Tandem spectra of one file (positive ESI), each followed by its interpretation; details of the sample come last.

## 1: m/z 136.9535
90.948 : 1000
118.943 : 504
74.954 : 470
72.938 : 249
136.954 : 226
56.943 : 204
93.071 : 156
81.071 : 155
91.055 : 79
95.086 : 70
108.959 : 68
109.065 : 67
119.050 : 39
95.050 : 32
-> Reads as inorganic or metal-containing ion. Confidence 0.80. Retention 465 s.

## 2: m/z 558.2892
70.066 : 1000 [C4H8N+]
316.188 : 522
199.108 : 491 [C9H15N2O3+]
201.124 : 479 [C9H17N2O3+]
335.136 : 374
155.082 : 359 [C7H11N2O2+]
256.130 : 357 [C11H18N3O4+]
219.135 : 291 [C9H19N2O4+]
295.141 : 279
127.087 : 256 [C6H11N2O+]
171.113 : 238 [C8H15N2O2+]
355.199 : 161
406.169 : 138 [C13H24N7O8+]
116.071 : 134 [C5H10NO2+]
-> Ion C23H40N7O9+, likely [M+H]+ of C23H39N7O9; structure open. This scan alone may not settle the call. Confidence 0.88. Retention 465 s.

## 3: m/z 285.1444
84.081 : 1000 [C5H10N+]
70.066 : 672 [C4H8N+]
176.057 : 539 [C6H10NO5+]
116.071 : 524 [C5H10NO2+]
130.087 : 448 [C6H12NO2+]
120.045 : 435 [C7H6NO+]
129.103 : 408 [C6H13N2O+]
148.051 : 340
147.113 : 289 [C6H15N2O2+]
130.050 : 133 [C5H8NO3+]
269.130 : 83
84.045 : 67 [C4H6NO+]
195.113 : 59 [C10H15N2O2+ loss of C3H6O3]
136.062 : 58
-> Ion formula probably C13H21N2O5+. Another ion of the same compound would help confirm this. Confidence 0.57. Retention 465 s.

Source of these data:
Source: Mus musculus
Acquired on: Q-Exactive
Preparation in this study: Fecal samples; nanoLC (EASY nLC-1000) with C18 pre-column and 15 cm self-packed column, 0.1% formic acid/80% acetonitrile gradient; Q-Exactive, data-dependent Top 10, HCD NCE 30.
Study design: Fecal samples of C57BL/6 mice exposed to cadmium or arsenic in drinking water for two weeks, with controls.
Time: 2 weeks exposure
Material: feces
Strain: C57BL/6
Medium: drinking water
Method: nanoLC Q-Exactive positive DDA
Title: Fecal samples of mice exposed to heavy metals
